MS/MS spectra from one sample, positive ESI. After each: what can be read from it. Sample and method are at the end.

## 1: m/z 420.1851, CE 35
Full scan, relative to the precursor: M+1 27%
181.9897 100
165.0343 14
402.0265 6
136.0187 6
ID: Formula: undetermined. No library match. It comes off at 21.1 min.

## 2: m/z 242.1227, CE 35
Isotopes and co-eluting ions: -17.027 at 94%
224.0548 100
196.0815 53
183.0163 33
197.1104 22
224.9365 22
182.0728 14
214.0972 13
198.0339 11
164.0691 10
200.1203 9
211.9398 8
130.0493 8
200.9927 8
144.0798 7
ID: Losses from the precursor: C2H6O to 196.0815. Formula: undetermined. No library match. It comes off at 22.3 min.

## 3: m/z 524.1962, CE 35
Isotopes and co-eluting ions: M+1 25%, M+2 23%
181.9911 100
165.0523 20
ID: Formula candidates: C19H35NNaO14+ 0.22. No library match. It comes off at 24.9 min.

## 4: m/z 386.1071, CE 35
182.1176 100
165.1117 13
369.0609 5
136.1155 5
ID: Formula candidates: C16H20NO10+ 0.51. If right, neutral C16H16O10, [M+NH4]+. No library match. It comes off at 21.4 min.

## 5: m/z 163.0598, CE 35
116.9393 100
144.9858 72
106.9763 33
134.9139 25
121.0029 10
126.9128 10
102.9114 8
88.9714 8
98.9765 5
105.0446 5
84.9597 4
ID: Best ion formula, uncertain: C6H11O5+. This scan alone may not settle the call. Much of the strong signal is not assigned to this ion. The spectrum may be mixed. It comes off at 22.9 min.

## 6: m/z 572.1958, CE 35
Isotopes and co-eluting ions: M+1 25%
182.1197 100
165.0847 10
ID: Formula: undetermined. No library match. It comes off at 25.1 min.

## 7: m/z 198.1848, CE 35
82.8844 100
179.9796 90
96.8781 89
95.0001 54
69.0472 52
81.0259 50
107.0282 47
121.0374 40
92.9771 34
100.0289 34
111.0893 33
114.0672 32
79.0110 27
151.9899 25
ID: Best ion formula, uncertain: C12H24NO+. Much of the strong signal is not assigned to this ion. The spectrum may be mixed. It comes off at 23.8 min.

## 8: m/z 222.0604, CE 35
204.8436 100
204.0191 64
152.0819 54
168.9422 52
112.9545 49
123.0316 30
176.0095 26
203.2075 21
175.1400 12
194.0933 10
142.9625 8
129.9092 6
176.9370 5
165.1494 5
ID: Best ion formula, uncertain: C7H12NO7+. This scan alone may not settle the call. Much of the strong signal is not assigned to this ion. It comes off at 21.3 min.

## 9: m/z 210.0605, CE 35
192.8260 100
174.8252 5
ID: Ion formula C6H12NO7+; adduct and structure open. This scan alone may not settle the call. Much of the strong signal is not assigned to this ion. The spectrum may be mixed. It comes off at 21.4 min.

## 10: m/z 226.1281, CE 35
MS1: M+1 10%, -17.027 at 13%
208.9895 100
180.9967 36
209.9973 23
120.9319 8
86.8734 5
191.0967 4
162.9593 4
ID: Best ion formula, uncertain: C8H20NO6+. Another ion of the same compound would help confirm this. Much of the strong signal is not assigned to this ion. It comes off at 22.8 min.

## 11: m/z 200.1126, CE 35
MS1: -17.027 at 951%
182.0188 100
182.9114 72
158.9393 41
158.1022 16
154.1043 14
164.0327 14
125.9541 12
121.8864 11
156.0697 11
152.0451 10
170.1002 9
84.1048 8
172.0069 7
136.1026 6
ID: Losses from the precursor: C2H2O to 158.1022. Formula: undetermined. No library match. It comes off at 23.7 min.

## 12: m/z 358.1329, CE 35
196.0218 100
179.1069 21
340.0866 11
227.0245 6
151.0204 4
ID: Formula: undetermined. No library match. It comes off at 24.6 min.

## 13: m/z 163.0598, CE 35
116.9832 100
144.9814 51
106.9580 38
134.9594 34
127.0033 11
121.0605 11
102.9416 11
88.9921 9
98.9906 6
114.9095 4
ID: Best ion formula, uncertain: C6H11O5+. Another ion of the same compound would help confirm this. Much of the strong signal is not assigned to this ion. The spectrum may be mixed. It comes off at 23.5 min.

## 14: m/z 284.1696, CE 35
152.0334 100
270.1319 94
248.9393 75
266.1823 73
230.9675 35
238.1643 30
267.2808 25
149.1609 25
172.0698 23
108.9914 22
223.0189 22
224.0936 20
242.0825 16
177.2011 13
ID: Losses from the precursor: CH2O2 to 238.1643. Formula: undetermined. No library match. It comes off at 21.3 min.

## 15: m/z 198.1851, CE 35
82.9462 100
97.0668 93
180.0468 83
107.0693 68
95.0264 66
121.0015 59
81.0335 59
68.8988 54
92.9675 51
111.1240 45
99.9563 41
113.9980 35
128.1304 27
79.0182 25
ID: Best ion formula, uncertain: C12H24NO+. Much of the strong signal is not assigned to this ion. The spectrum may be mixed. It comes off at 22.2 min.

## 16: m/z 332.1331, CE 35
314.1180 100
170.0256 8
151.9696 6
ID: Best ion formula, uncertain: C14H22NO8+. This scan alone may not settle the call. It comes off at 22.0 min.

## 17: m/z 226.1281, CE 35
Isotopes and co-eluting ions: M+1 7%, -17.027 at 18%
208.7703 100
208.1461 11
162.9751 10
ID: Best ion formula, uncertain: C8H20NO6+. Another ion of the same compound would help confirm this. Much of the strong signal is not assigned to this ion. It comes off at 22.9 min.

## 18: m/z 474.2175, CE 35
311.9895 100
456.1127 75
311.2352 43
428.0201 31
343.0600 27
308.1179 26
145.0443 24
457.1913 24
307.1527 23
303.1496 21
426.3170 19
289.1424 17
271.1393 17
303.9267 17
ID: Losses from the precursor: NH3 to 457.1913, C8H13NO5 to 271.1393. Formula: undetermined. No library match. It comes off at 24.4 min.

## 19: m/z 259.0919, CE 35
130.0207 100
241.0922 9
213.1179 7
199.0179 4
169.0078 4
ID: Formula candidates: C16H13F2O+ 0.19. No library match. The spectrum may be mixed. It comes off at 22.1 min.

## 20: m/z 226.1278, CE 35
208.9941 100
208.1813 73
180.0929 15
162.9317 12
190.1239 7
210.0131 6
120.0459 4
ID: Best ion formula, uncertain: C8H20NO6+. This scan alone may not settle the call. Much of the strong signal is not assigned to this ion. It comes off at 22.3 min.

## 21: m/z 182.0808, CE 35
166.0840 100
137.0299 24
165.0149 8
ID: Ion formula C9H12NO3+; adduct and structure open. This scan alone may not settle the call. Much of the strong signal is not assigned to this ion. The spectrum may be mixed. It comes off at 25.0 min.

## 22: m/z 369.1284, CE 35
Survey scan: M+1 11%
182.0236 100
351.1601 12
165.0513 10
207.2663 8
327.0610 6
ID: Formula candidates: C16H21N2O8+ 0.25. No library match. It comes off at 25.1 min.

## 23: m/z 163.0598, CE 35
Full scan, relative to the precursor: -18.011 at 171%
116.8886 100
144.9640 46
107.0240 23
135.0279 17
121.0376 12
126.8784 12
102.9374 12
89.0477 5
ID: Best ion formula, uncertain: C6H11O5+. This scan alone may not settle the call. Much of the strong signal is not assigned to this ion. It comes off at 21.7 min.

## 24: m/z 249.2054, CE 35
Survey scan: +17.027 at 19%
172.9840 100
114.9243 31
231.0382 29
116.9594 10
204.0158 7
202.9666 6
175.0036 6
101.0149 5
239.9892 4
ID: Ion formula C13H29O4+; adduct and structure open. This scan alone may not settle the call. Much of the strong signal is not assigned to this ion. It comes off at 24.3 min.

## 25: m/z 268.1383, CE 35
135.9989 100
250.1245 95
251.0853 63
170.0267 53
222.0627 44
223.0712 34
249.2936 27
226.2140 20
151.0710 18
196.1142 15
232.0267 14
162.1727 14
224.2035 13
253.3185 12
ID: Best ion formula, uncertain: C10H22NO7+. Much of the strong signal is not assigned to this ion. It comes off at 22.7 min.

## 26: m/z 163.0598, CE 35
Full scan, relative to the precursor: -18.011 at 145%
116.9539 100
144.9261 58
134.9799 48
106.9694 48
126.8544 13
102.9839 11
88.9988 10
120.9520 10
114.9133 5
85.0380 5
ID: Best ion formula, uncertain: C6H11O5+. Another ion of the same compound would help confirm this. Much of the strong signal is not assigned to this ion. It comes off at 24.1 min.

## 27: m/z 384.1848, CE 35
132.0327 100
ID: Formula candidates: C22H27ClN3O+ 0.09. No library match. The spectrum may be mixed. It comes off at 24.5 min.

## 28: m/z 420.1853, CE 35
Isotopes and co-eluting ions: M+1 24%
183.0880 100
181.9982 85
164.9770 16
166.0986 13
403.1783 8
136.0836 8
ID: Formula: undetermined. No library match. It comes off at 25.0 min.

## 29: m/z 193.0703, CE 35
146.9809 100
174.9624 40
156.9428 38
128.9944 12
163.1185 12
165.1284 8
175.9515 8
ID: Best ion formula, uncertain: C7H13O6+. This scan alone may not settle the call. Much of the strong signal is not assigned to this ion. It comes off at 22.4 min.

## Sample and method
Listed for the study as a whole: Petroselinum crispum, blank sample
MS platform: LTQ-FT (Thermo Fisher Scientific)
This injection: organism: Petroselinum crispum; cultivar: Paramount; treatment: greenhouse grown, 34S labeled; tissue: shoot
Data set: LC-MS analysis of parsley
Repository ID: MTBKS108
